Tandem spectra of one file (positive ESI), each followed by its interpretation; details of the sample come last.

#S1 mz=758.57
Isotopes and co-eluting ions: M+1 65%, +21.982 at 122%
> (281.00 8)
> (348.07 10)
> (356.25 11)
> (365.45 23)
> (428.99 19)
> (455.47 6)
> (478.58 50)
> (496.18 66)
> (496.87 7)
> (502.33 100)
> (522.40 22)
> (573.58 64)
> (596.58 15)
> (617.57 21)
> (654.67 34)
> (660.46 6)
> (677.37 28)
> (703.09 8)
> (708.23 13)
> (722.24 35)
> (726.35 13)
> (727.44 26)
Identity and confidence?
Best ion formula, uncertain: C42H81NO8P+. A better scan would help confirm this. RT 2012 s. Energy setting: 35.

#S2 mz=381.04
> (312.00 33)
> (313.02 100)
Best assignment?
Likely inorganic or metal-containing ion. A better scan would help confirm this. RT 1942 s. Energy setting: 35.

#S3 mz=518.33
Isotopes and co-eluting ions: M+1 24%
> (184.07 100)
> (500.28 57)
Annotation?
Ion formula C26H49NO7P+; adduct and structure open. A better scan would help confirm this. RT 2159 s. Energy setting: 35.

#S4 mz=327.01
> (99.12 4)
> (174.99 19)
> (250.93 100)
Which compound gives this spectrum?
Likely inorganic or metal-containing ion. RT 2175 s. Energy setting: 35.

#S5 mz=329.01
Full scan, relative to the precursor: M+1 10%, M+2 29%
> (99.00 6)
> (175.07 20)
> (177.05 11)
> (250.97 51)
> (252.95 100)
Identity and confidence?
Likely inorganic or metal-containing ion. RT 2174 s. Energy setting: 35.

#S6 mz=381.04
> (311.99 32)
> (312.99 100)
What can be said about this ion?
Likely inorganic or metal-containing ion. A better scan would help confirm this. RT 2027 s. Energy setting: 35.

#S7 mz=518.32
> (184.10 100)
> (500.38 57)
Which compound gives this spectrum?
Ion formula C26H49NO7P+; adduct and structure open. A better scan would help confirm this. RT 2155 s. Energy setting: 35.

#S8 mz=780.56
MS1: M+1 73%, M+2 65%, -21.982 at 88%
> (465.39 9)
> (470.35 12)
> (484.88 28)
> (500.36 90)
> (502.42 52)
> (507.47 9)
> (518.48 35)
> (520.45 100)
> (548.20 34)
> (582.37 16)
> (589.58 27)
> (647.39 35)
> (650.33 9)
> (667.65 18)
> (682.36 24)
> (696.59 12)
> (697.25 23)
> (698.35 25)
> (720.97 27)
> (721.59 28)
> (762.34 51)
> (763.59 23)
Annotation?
Best ion formula, uncertain: C42H80NNaO8P+. Another ion of the same compound would help confirm this. RT 2022 s. Energy setting: 35.

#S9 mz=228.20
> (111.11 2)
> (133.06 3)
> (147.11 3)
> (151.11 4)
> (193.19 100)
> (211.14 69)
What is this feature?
Best ion formula, uncertain: C13H26NO2+. RT 1978 s. Energy setting: 35.

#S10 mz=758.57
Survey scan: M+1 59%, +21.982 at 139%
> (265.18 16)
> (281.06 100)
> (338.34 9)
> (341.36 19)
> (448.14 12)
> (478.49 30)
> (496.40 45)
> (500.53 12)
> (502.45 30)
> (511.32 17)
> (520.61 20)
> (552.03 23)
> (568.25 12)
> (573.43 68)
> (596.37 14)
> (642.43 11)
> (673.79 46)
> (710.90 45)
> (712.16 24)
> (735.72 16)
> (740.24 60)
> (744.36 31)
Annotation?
Best ion formula, uncertain: C42H81NO8P+. RT 1903 s. Energy setting: 35.

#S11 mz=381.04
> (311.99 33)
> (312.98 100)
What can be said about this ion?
Likely inorganic or metal-containing ion. A better scan would help confirm this. RT 1886 s. Energy setting: 35.

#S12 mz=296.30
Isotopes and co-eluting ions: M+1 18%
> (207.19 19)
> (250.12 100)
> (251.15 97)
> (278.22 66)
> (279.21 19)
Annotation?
Ion formula C19H38NO+; adduct and structure open. A better scan would help confirm this. RT 2059 s. Energy setting: 35.

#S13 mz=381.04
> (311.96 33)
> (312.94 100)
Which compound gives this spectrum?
Likely inorganic or metal-containing ion. A better scan would help confirm this. RT 1884 s. Energy setting: 35.

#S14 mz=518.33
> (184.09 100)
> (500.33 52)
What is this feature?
Ion formula C26H49NO7P+; adduct and structure open. A better scan would help confirm this. RT 2161 s. Energy setting: 35.

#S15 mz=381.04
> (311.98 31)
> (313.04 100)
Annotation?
Likely inorganic or metal-containing ion. A better scan would help confirm this. RT 1945 s. Energy setting: 35.

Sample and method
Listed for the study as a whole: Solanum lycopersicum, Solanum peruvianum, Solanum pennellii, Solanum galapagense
Mass spectrometer: LTQ-FT (Thermo Fisher Scientific)
Run details: organism: Solanum habrochaites; tissue: fruit; cultivar: LA1777
Title: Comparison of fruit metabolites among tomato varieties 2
